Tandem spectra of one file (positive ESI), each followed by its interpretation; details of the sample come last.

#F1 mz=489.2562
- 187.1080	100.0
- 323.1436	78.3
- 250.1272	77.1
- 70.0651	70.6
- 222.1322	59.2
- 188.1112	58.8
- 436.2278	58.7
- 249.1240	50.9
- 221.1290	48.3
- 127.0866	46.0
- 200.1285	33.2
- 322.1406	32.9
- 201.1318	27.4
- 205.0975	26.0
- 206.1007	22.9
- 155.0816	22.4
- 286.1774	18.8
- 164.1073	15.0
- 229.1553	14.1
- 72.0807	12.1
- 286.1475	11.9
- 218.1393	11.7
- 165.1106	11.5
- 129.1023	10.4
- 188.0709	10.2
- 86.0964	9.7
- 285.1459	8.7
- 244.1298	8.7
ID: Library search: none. Formula: undetermined. Mass differences fit C8H13NO5 to 286.1774. Fragments with one fitting formula: 164.1073 C10H14NO+, 155.0816 C7H11N2O2+, 129.1023 C6H13N2O+, 127.0866 C6H11N2O+, 86.0964 C5H12N+, 72.0807 C4H10N+, 70.0651 C4H8N+. tR 2.4 min.

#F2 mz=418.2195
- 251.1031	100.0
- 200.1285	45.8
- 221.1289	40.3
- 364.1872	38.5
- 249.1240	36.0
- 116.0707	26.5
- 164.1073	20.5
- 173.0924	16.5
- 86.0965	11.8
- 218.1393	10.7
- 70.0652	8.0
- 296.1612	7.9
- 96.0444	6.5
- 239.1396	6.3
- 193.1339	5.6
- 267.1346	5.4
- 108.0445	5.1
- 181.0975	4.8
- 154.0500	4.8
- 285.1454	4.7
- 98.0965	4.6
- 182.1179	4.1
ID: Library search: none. Formula: undetermined. Mass differences fit 3 H2O to 364.1872. Fragments with one fitting formula: 173.0924 C7H13N2O3+, 164.1073 C10H14NO+, 116.0707 C5H10NO2+, 108.0445 C6H6NO+, 96.0444 C5H6NO+, 86.0965 C5H12N+, 70.0652 C4H8N+. tR 2.4 min.

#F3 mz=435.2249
- 221.1295	100.0 [C12H17N2O2+]
- 70.0651	66.5 [C4H8N+]
- 249.1246	65.8
- 187.1084	63.6 [C8H15N2O3+]
- 205.0980	60.8 [C11H13N2O2+]
- 322.1415	57.1
- 164.1075	39.8 [C10H14NO+]
- 72.0807	28.7 [C4H10N+]
- 108.0446	17.6 [C6H6NO+]
- 166.0537	16.7
- 96.0445	16.0 [C5H6NO+]
- 127.0868	13.2 [C6H11N2O+]
- 233.0934	11.0
- 86.0965	9.6 [C5H12N+]
- 132.0658	8.7 [C5H10NO3+]
- 435.2283	8.3 [C21H31N4O6+ (precursor)]
- 120.0811	5.2 [C8H10N+]
- 175.1198	4.5 [C6H15N4O2+]
- 155.0821	4.3 [C7H11N2O2+]
- 189.0871	4.3 [C7H13N2O4+]
- 128.0905	4.3
- 116.0705	4.2 [C5H10NO2+]
- 193.1347	4.1 [C11H17N2O+]
- 81.0336	4.1 [C5H5O+]
- 104.0532	4.0
ID: Ion C21H31N4O6+, likely [M+H]+ of C21H30N4O6; structure open. This scan alone may not settle the call. Estimated probability 0.74. tR 2.4 min.

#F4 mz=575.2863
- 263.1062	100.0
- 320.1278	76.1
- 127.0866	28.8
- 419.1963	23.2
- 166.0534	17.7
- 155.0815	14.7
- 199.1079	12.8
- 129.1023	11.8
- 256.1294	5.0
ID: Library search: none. Formula: undetermined. Fragments with one fitting formula: 155.0815 C7H11N2O2+, 129.1023 C6H13N2O+, 127.0866 C6H11N2O+. tR 2.4 min.

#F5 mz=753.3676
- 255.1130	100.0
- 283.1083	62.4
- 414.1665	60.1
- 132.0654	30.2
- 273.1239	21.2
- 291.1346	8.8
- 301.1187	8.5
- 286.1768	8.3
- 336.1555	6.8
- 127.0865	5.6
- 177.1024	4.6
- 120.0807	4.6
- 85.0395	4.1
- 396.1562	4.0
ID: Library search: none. Candidate ion formulas, none certain: C34H53N6O13+ (100% of fragment height). Fragments with one fitting formula: 132.0654 C5H10NO3+, 127.0865 C6H11N2O+. tR 2.4 min.

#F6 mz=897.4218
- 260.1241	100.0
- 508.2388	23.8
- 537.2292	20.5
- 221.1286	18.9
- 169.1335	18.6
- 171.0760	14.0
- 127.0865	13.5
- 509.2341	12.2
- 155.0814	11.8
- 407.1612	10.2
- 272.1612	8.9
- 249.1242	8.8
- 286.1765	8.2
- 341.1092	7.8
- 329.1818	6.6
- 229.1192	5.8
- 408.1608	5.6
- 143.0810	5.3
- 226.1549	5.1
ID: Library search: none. Formula: undetermined. Fragments with one fitting formula: 171.0760 C7H11N2O3+, 169.1335 C9H17N2O+, 155.0814 C7H11N2O2+, 143.0810 C6H11N2O2+, 127.0865 C6H11N2O+. tR 2.4 min.

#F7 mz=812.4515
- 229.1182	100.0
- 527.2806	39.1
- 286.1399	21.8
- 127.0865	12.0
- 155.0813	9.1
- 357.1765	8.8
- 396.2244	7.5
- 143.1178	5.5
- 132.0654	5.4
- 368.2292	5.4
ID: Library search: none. Formula: undetermined. Fragments with one fitting formula: 155.0813 C7H11N2O2+, 143.1178 C7H15N2O+, 132.0654 C5H10NO3+, 127.0865 C6H11N2O+. tR 2.5 min.

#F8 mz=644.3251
- 86.0963	100.0 [C5H12N+]
- 286.1411	77.5 [C13H16N7O+]
- 513.2692	66.6
- 400.1852	46.3 [C18H28N2O8+•]
- 132.0657	44.7 [C5H10NO3+]
- 357.2147	33.5
- 187.1082	25.3 [C8H15N2O3+]
- 145.0974	23.5 [C6H13N2O2+]
- 485.2740	23.0
- 644.3282	20.1 [C27H46N7O11+ (precursor)]
- 127.0867	18.8 [C6H11N2O+]
- 228.1352	17.0 [C10H18N3O3+]
- 183.1133	16.8 [C9H15N2O2+]
- 157.0974	16.1 [C7H13N2O2+]
- 272.1256	15.6 [C12H14N7O+]
- 301.1156	15.1
- 385.2106	14.5
- 382.1745	14.4 [C18H26N2O7+•]
- 372.1895	13.9
- 155.0818	13.7 [C7H11N2O2+]
- 329.1467	13.4 [C13H21N4O6+]
- 286.1775	13.0 [C14H20N7+]
- 229.1192	12.4
- 313.2248	11.8
- 277.1557	11.6 [C15H21N2O3+]
- 495.2585	11.4
- 143.1181	11.0 [C7H15N2O+]
- 343.1627	11.0
ID: Best ion formula, uncertain: C27H46N7O11+. This ion alone may not settle the call. Estimated probability 0.62. tR 2.5 min.

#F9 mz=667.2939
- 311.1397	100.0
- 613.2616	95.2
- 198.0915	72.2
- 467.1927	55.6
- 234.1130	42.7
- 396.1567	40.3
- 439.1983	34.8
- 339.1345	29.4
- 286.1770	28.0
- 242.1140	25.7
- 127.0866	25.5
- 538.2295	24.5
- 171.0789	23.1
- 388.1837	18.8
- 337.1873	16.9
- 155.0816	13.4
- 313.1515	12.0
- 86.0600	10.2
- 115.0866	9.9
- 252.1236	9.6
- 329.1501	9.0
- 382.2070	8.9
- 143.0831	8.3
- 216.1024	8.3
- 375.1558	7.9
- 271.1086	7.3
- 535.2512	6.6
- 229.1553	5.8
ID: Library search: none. Formula: undetermined. Mass differences fit 3 H2O to 613.2616. Fragments with one fitting formula: 155.0816 C7H11N2O2+, 127.0866 C6H11N2O+, 115.0866 C5H11N2O+, 86.0600 C4H8NO+. tR 2.5 min.

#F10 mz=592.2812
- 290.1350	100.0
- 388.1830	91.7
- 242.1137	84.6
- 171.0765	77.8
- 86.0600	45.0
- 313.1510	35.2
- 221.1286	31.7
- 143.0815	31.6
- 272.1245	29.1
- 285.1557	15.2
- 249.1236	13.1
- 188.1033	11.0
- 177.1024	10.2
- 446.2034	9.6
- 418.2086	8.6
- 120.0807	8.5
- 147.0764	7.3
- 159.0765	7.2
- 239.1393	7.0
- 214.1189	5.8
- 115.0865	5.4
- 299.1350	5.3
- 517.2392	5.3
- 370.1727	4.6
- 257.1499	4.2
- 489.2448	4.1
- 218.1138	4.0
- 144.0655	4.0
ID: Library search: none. Candidate ion formulas, none certain: C22H43N5NaO12+ (100% of fragment height). Fragments with one fitting formula: 171.0765 C7H11N2O3+, 159.0765 C6H11N2O3+, 147.0764 C5H11N2O3+, 143.0815 C6H11N2O2+, 120.0807 C8H10N+, 115.0865 C5H11N2O+, 86.0600 C4H8NO+. tR 2.5 min.

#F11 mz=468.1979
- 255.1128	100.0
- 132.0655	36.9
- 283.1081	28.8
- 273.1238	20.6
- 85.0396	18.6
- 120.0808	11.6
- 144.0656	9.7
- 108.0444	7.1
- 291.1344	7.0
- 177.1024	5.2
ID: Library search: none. Formula: undetermined. Fragments with one fitting formula: 144.0656 C6H10NO3+, 132.0655 C5H10NO3+, 120.0808 C8H10N+, 108.0444 C6H6NO+, 85.0396 C3H5N2O+. tR 2.5 min.

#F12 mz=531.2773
- 132.0656	100.0 [C5H10NO3+]
- 382.2090	95.5 [C17H28N5O5+]
- 86.0964	85.0 [C5H12N+]
- 400.2196	82.8 [C17H30N5O6+]
- 372.2245	82.4 [C16H30N5O5+]
- 269.1248	65.3 [C11H17N4O4+]
- 354.2138	52.4
- 287.1357	47.3 [C11H19N4O5+]
- 212.1033	39.4 [C9H14N3O3+]
- 199.1443	26.8 [C10H19N2O2+]
- 143.1180	25.4 [C7H15N2O+]
- 280.1662	24.5 [C14H22N3O3+]
- 169.1337	24.1 [C9H17N2O+]
- 355.1978	23.7
- 141.0659	22.6 [C6H9N2O2+]
- 227.1393	22.3 [C11H19N2O3+]
- 159.0766	20.3 [C6H11N2O3+]
- 298.1767	19.5 [C14H24N3O4+]
- 245.1501	19.2
- 241.1298	18.8 [C10H17N4O3+]
- 197.1287	18.7 [C10H17N2O2+]
- 209.1288	18.5 [C11H17N2O2+]
- 230.1140	15.9 [C9H16N3O4+]
- 74.0600	15.5 [C3H8NO+]
- 254.1502	15.4 [C12H20N3O3+]
- 86.0600	15.1 [C4H8NO+]
- 185.0922	14.9 [C8H13N2O3+]
- 224.1034	13.4 [C10H14N3O3+]
ID: Ion C22H39N6O9+, likely [M+H]+ of C22H38N6O9; structure open. Class: Carboxylic acids and derivatives. This scan alone may not settle the call. Estimated probability 0.86. tR 2.5 min.

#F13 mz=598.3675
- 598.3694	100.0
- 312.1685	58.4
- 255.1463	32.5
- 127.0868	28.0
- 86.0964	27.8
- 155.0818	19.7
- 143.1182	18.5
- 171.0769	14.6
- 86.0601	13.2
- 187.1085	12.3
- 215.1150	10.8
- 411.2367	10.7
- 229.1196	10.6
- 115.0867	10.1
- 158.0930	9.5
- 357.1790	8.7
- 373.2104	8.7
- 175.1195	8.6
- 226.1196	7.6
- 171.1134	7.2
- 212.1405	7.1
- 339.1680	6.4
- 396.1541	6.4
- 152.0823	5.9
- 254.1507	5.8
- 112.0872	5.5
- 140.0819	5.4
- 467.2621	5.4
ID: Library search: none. Formula: undetermined. Fragments with one fitting formula: 171.1134 C8H15N2O2+, 171.0769 C7H11N2O3+, 155.0818 C7H11N2O2+, 152.0823 C7H10N3O+, 143.1182 C7H15N2O+, 140.0819 C6H10N3O+, 127.0868 C6H11N2O+, 115.0867 C5H11N2O+, 112.0872 C5H10N3+, 86.0964 C5H12N+, 86.0601 C4H8NO+. tR 2.5 min.

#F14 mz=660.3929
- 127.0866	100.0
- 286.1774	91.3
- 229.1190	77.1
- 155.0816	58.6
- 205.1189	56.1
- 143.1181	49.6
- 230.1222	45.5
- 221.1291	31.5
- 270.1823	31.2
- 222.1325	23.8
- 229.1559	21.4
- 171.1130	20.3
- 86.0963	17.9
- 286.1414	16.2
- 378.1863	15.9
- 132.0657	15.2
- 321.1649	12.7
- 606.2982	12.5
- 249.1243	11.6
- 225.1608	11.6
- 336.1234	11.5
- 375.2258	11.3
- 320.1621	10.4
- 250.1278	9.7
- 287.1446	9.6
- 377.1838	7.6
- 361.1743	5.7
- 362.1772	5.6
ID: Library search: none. Formula: undetermined. Fragments with one fitting formula: 171.1130 C8H15N2O2+, 155.0816 C7H11N2O2+, 143.1181 C7H15N2O+, 132.0657 C5H10NO3+, 127.0866 C6H11N2O+, 86.0963 C5H12N+. tR 2.5 min.

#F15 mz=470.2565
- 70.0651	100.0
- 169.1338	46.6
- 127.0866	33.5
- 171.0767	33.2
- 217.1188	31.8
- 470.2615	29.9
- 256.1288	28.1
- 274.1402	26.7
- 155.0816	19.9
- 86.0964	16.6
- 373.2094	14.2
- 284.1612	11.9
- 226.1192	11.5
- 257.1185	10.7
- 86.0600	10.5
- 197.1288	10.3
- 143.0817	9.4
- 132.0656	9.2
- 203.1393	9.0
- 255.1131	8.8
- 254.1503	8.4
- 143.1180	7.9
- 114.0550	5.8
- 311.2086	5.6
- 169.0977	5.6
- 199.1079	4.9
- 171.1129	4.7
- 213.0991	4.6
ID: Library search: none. Formula: undetermined. Fragments with one fitting formula: 171.0767 C7H11N2O3+, 169.1338 C9H17N2O+, 169.0977 C8H13N2O2+, 155.0816 C7H11N2O2+, 143.1180 C7H15N2O+, 143.0817 C6H11N2O2+, 132.0656 C5H10NO3+, 127.0866 C6H11N2O+, 114.0550 C5H8NO2+, 86.0964 C5H12N+, 86.0600 C4H8NO+, 70.0651 C4H8N+. tR 2.5 min.

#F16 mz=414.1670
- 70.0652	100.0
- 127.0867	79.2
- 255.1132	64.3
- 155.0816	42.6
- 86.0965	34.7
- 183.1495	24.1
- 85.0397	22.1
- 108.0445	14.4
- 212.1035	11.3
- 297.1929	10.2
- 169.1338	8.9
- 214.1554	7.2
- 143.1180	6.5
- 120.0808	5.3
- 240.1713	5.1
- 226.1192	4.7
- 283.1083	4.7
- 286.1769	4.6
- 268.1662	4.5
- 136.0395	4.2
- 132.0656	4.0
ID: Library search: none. Candidate ion formulas, none certain: C21H24N3O6+ (94% of fragment height). Fragments with one fitting formula: 169.1338 C9H17N2O+, 155.0816 C7H11N2O2+, 143.1180 C7H15N2O+, 127.0867 C6H11N2O+, 120.0808 C8H10N+, 108.0445 C6H6NO+, 86.0965 C5H12N+, 85.0397 C3H5N2O+, 70.0652 C4H8N+. tR 2.5 min.

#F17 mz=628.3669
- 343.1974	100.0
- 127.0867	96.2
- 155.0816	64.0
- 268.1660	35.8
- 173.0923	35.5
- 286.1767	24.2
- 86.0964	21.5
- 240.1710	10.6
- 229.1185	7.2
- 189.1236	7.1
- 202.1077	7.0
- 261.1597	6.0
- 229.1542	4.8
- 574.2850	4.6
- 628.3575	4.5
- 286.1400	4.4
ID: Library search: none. Formula: undetermined. Fragments with one fitting formula: 173.0923 C7H13N2O3+, 155.0816 C7H11N2O2+, 127.0867 C6H11N2O+, 86.0964 C5H12N+. tR 2.5 min.

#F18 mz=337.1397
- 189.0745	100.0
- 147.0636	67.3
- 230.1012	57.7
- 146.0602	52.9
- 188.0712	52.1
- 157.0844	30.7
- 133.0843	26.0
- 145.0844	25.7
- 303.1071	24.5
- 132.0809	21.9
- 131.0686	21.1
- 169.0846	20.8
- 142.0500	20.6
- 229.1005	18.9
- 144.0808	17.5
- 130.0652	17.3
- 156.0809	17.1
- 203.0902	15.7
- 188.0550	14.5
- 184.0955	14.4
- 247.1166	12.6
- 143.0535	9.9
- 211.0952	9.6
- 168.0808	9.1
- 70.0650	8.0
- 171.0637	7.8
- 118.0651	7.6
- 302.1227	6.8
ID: The ion is C16H21N2O6+. This scan alone may not settle the call. tR 2.5 min.

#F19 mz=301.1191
- 70.0649	100.0 [C4H8N+]
- 130.0650	54.1 [C9H8N+]
- 228.0907	41.0
- 183.0919	41.0 [C12H11N2+]
- 116.0705	31.4 [C5H10NO2+]
- 208.0761	27.2 [C14H10NO+]
- 182.0970	26.0 [C13H12N+]
- 180.0810	24.7 [C13H10N+]
- 210.0915	24.1 [C14H12NO+]
- 185.9724	21.9
- 127.0865	20.0 [C6H11N2O+]
- 301.1201	19.0 [C16H17N2O4+ (precursor)]
- 182.0836	18.7 [C12H10N2+•]
- 86.0598	18.2 [C4H8NO+]
- 254.0817	18.2 [C15H12NO3+]
- 168.0809	16.7 [C12H10N+]
- 146.0600	16.0 [C9H8NO+]
- 144.0807	14.6 [C10H10N+]
- 86.0962	14.5
- 188.0708	14.1 [C11H10NO2+]
- 255.1134	14.0 [C15H15N2O2+]
- 156.0807	14.0 [C11H10N+]
- 170.0965	13.7 [C12H12N+]
- 84.0806	12.2 [C5H10N+]
- 108.0442	11.9 [C6H6NO+]
- 196.0996	10.6 [C13H12N2+•]
- 158.1176	10.2
- 209.1075	10.0 [C14H13N2+]
ID: Ion C16H17N2O4+, likely [M+H]+ of C16H16N2O4; structure open. Estimated probability 0.76. tR 2.5 min.

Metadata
Source: Burkholderia
Acquired on: Orbitrap ID-X
Sample: medium: 2S4G; extract: butanol; method: Orbitrap ID-X LC-MS/MS
Dataset: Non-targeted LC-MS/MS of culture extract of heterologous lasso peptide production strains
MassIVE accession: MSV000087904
